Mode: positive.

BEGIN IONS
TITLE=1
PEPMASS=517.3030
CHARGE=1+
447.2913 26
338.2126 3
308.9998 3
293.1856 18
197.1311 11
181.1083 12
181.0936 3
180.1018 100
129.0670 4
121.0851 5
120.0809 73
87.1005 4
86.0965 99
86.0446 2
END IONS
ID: By mass alone: 120.0809 C8H10N+, 86.0965 C5H12N+. tR 3.9 min.

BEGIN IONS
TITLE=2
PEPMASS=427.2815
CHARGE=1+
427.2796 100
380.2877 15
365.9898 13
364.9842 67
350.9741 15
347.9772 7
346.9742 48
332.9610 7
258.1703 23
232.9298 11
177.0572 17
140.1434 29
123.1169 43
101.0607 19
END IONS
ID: By mass alone: 140.1434 C9H18N+, 123.1169 C9H15+. tR 3.9 min.

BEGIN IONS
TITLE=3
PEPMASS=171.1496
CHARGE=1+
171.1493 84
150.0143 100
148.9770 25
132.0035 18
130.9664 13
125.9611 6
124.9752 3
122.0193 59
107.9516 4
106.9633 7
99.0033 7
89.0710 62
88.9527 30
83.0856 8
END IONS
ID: Ion formula probably C9H19N2O+. The call may need more than this one scan. Some main peaks are unassigned, so the spectrum may be mixed. tR 3.9 min.

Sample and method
Source: Zea mays with Bacillus subtilis
Instrument: Q-Exactive
Preparation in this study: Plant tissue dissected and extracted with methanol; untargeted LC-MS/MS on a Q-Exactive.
Material: corn plant tissue
Treatment: Bacillus subtilis inoculation
Extract: methanol
Dataset: Corn-Bacillus Interaction V
Tags: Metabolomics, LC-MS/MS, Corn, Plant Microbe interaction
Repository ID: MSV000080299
